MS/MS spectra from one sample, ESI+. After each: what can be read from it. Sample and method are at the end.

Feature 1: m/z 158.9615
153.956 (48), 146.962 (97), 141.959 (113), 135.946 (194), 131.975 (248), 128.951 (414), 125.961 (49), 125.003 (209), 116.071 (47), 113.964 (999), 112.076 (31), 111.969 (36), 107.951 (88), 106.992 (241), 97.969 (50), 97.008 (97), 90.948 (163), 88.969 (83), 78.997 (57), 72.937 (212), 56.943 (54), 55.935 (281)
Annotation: Likely inorganic or metal-containing ion. Retention time: 92 s.

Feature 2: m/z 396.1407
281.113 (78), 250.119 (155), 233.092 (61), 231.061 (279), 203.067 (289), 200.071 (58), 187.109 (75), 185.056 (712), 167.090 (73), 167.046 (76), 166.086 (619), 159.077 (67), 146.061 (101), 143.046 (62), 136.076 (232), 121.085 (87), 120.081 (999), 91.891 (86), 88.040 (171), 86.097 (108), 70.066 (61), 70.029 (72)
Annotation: Tentatively Asp-Asp-Phe, NC(CC(=O)O)C(=O)NC(CC(=O)O)C(=O)NC(Cc1ccccc1)C(=O)O or a related isomer (C17H21N3O8, [M+H]+). Retention time: 93 s.
Structure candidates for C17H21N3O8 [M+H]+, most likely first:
- 64% Asp-Asp-Phe, NC(CC(=O)O)C(=O)NC(CC(=O)O)C(=O)NC(Cc1ccccc1)C(=O)O
- 36% other
Peaks:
- 70.029 = C3H4NO+
- 70.066 = C4H8N+
- 86.097 = C5H12N+
- 88.040 = C3H6NO2+
- 120.081 = C8H10N+
- 136.076 = C8H10NO+
- 143.046 = C5H7N2O3+
- 146.061 = C9H8NO+
- 159.077 = C6H11N2O3+
- 166.086 = C9H12NO2+
- 167.046 = C7H7N2O3+
- 185.056 = C7H9N2O4+
- 187.109 = C8H15N2O3+
- 200.071 = C12H10NO2+
- 203.067 = C7H11N2O5+
- 231.061 = C8H11N2O6+
- 233.092 = C12H13N2O3+
- 250.119 = C12H16N3O3+
- 281.113 = C13H17N2O5+

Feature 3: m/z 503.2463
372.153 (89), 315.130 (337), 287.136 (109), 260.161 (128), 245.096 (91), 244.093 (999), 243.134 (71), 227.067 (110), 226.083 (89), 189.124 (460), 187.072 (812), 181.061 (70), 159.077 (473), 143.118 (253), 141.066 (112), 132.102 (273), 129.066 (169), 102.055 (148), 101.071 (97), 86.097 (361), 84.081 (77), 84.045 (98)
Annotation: Ion C20H35N6O9+, likely [M+H]+ of C20H34N6O9; structure open. Retention time: 94 s.
Peaks:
- 84.045 = C4H6NO+
- 84.081 = C5H10N+
- 86.097 = C5H12N+
- 101.071 = C4H9N2O+
- 102.055 = C4H8NO2+
- 129.066 = C5H9N2O2+
- 132.102 = C6H14NO2+
- 141.066 = C6H9N2O2+
- 143.118 = C7H15N2O+
- 159.077 = C6H11N2O3+
- 181.061 = C8H9N2O3+
- 187.072 = C7H11N2O4+
- 189.124 = C8H17N2O3+
- 226.083 = C9H12N3O4+
- 227.067 = C9H11N2O5+
- 243.134 = C11H19N2O4+
- 244.093 = C9H14N3O5+
- 260.161 = C11H22N3O4+
- 287.136 = C11H19N4O5+
- 315.130 = C12H19N4O6+
- 372.153 = C14H22N5O7+

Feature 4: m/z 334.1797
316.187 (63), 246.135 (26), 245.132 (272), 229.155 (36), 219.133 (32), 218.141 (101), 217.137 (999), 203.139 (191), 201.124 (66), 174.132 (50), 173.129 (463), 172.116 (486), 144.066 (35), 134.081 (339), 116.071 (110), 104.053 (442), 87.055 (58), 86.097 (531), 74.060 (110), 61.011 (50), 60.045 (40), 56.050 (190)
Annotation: Tentatively Met-Leu-Ala, CSCCC(N)C(=O)NC(CC(C)C)C(=O)NC(C)C(=O)O or a related isomer (C14H27N3O4S, [M+H]+). Retention time: 94 s.
Structure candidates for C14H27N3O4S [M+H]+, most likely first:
- 13% Met-Leu-Ala, CSCCC(N)C(=O)NC(CC(C)C)C(=O)NC(C)C(=O)O
- 9% Met-Ile-Ala, CCC(C)C(NC(=O)C(N)CCSC)C(=O)NC(C)C(=O)O
- 78% other
Peaks:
- 56.050 = C3H6N+
- 60.045 = C2H6NO+
- 61.011 = C2H5S+
- 74.060 = C3H8NO+
- 86.097 = C5H12N+
- 87.055 = C3H7N2O+
- 104.053 = C4H10NS+
- 116.071 = C5H10NO2+
- 134.081 = C5H12NO3+
- 172.116 = C9H18NS+
- 173.129 = C8H17N2O2+
- 201.124 = C9H17N2O3+
- 203.139 = C9H19N2O3+
- 217.137 = C10H21N2OS+
- 245.132 = C11H21N2O2S+

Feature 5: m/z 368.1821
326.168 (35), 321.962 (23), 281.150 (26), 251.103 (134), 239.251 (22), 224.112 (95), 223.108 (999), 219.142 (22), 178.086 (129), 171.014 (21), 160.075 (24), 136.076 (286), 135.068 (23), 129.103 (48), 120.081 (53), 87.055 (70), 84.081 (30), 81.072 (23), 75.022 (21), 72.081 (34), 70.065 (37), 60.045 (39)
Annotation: [M+H]+ of C17H25N3O6; probably Ser-Tyr-Val, CC(C)C(NC(=O)C(Cc1ccc(O)cc1)NC(=O)C(N)CO)C(=O)O or a near isomer. Class: Carboxylic acids and derivatives. Retention time: 97 s.
Structure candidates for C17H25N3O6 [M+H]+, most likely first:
- 73% Ser-Tyr-Val, CC(C)C(NC(=O)C(Cc1ccc(O)cc1)NC(=O)C(N)CO)C(=O)O
- 7% Tyr-Ser-Val, CC(C)C(NC(=O)C(CO)NC(=O)C(N)Cc1ccc(O)cc1)C(=O)O
- 20% other
Peaks:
- 87.055 = C3H7N2O+
- 120.081 = C8H10N+
- 129.103 = C6H13N2O+
- 136.076 = C8H10NO+
- 178.086 = C10H12NO2+
- 223.108 = C11H15N2O3+
- 251.103 = C12H15N2O4+

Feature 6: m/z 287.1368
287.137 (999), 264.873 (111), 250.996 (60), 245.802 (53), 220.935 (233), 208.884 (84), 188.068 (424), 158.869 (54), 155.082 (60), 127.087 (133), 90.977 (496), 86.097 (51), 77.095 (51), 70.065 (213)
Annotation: Ion C14H20N2NaO3+, likely [M+Na]+ of C14H20N2O3; structure open. Retention time: 97 s.

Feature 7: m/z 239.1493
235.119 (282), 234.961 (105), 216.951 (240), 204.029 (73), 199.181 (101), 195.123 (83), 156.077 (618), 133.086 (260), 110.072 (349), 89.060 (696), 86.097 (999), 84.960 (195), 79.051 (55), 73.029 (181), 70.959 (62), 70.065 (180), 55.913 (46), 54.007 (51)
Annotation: Fragments with one fitting formula: 156.077 C6H10N3O2+, 133.086 C6H13O3+, 110.072 C5H8N3+, 89.060 C4H9O2+, 86.097 C5H12N+, 70.065 C4H8N+. Retention time: 99 s.

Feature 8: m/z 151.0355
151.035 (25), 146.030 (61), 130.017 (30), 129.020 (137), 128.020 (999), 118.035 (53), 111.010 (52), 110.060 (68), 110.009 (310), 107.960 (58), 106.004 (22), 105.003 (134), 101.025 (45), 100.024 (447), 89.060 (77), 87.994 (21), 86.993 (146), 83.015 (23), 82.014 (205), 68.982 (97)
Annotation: Probably not a sample metabolite as such: magnesium adduct ion, MgC5H7N2O2+. Retention time: 101 s.

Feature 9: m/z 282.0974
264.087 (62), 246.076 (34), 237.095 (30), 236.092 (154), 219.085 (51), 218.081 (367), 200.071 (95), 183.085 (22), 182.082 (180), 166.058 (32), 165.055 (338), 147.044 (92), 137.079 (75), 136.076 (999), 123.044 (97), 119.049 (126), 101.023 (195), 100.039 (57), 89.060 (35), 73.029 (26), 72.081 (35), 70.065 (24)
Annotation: [M+H]+ of C13H15NO6, probably O=C(O)CCC(=O)NC(Cc1ccc(O)cc1)C(=O)O. Retention time: 101 s.
Structure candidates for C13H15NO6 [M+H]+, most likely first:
- 74% O=C(O)CCC(=O)NC(Cc1ccc(O)cc1)C(=O)O
- 26% other
Peaks:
- 100.039 = C4H6NO2+
- 101.023 = C4H5O3+ from *C(=O)CCC(=O)O
- 119.049 = C8H7O+
- 123.044 = C7H7O2+
- 136.076 = C8H10NO+ tyrosine immonium
- 147.044 = C9H7O2+
- 165.055 = C9H9O3+ from *C(Cc1ccc(O)cc1)C(=O)O
- 182.082 = C9H12NO3+ from *NC(Cc1ccc(O)cc1)C(=O)O
- 200.071 = C12H10NO2+
- 218.081 = C12H12NO3+
- 236.092 = C12H14NO4+
- 264.087 = C13H14NO5+

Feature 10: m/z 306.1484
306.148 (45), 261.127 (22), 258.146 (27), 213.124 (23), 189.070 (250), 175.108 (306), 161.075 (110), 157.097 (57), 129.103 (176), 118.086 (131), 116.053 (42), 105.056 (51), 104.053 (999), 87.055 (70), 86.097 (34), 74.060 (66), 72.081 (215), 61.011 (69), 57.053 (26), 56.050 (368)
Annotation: [M+H]+ of C12H23N3O4S; probably Met-Gly-Val, CSCCC(N)C(=O)NCC(=O)NC(C(=O)O)C(C)C or a near isomer. Class: Carboxylic acids and derivatives. Retention time: 102 s.
Structure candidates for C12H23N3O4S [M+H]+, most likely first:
- 73% Met-Gly-Val, CSCCC(N)C(=O)NCC(=O)NC(C(=O)O)C(C)C
- 27% other
Peaks:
- 56.050 = C3H6N+
- 61.011 = C2H5S+
- 72.081 = C4H10N+
- 74.060 = C3H8NO+
- 87.055 = C3H7N2O+
- 104.053 = C4H10NS+
- 116.053 = C5H10NS+
- 118.086 = C5H12NO2+
- 129.103 = C6H13N2O+
- 157.097 = C7H13N2O2+
- 161.075 = C6H13N2OS+
- 175.108 = C7H15N2O3+
- 189.070 = C7H13N2O2S+
- 306.148 = C12H24N3O4S+ (precursor)

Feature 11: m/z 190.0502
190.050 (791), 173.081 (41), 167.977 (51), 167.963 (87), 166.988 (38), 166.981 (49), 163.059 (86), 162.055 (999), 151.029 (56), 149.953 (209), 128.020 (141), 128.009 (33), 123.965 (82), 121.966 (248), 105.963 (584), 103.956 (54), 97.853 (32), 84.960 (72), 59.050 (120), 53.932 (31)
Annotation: Composition C10H8NO3+; not identified further. This scan alone may not settle the call. Retention time: 103 s.

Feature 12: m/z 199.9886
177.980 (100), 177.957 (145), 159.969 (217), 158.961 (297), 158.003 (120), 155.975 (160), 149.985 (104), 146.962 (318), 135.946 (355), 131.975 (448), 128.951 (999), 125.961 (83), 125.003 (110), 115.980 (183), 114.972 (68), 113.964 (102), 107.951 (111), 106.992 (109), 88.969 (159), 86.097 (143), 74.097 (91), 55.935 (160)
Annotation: Likely inorganic or metal-containing ion. Retention time: 103 s.

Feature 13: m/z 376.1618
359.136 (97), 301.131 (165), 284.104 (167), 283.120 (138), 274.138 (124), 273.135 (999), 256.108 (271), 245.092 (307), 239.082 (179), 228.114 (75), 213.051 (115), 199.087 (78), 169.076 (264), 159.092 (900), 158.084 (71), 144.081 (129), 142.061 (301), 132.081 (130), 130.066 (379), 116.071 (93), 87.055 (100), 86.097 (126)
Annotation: [M+H]+ of C17H21N5O5; probably NC(=O)CC(N)C(=O)NC(Cc1c[nH]c2ccccc12)C(=O)NCC(=O)O or a near isomer. Retention time: 104 s.
Structure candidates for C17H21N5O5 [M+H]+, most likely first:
- 73% NC(=O)CC(N)C(=O)NC(Cc1c[nH]c2ccccc12)C(=O)NCC(=O)O
- 27% other
Peaks:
- 86.097 = C5H12N+
- 87.055 = C3H7N2O+
- 116.071 = C5H10NO2+
- 130.066 = C9H8N+
- 132.081 = C9H10N+
- 142.061 = C5H8N3O2+
- 144.081 = C10H10N+
- 159.092 = C10H11N2+
- 169.076 = C11H9N2+
- 199.087 = C12H11N2O+
- 213.051 = C8H9N2O5+
- 228.114 = C13H14N3O+
- 239.082 = C14H11N2O2+
- 245.092 = C13H13N2O3+
- 256.108 = C14H14N3O2+
- 273.135 = C14H17N4O2+
- 284.104 = C15H14N3O3+
- 359.136 = C17H19N4O5+

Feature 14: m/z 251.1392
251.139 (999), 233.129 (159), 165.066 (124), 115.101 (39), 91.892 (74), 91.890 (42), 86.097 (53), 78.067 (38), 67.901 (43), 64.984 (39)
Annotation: Ion formula probably C13H19N2O3+. Retention time: 104 s.
Structure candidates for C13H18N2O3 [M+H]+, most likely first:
- 11% Cladosin C (major tautomer), CC(C)=C1NC(=O)C(C(=N)C=CCC(C)O)=C1O
- 89% other
Peaks:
- 86.097 = C5H12N+
- 165.066 = C8H9N2O2+
- 233.129 = C13H17N2O2+
- 251.139 = C13H19N2O3+ (precursor)

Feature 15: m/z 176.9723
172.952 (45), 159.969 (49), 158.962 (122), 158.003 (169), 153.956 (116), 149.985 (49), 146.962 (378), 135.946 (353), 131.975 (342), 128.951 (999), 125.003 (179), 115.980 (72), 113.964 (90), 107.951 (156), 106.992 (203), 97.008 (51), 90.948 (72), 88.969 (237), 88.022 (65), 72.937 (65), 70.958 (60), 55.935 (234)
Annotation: Likely inorganic or metal-containing ion. Retention time: 104 s.

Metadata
Organism or sample type: Homo sapiens
Acquired on: Q Exactive
Preparation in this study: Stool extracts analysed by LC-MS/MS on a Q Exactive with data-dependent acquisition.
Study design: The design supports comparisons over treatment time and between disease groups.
Time: week 0
Clinical group: Crohn's disease
Material: feces
Title: Untargeted Metabolomics Samples UCSD
MassIVE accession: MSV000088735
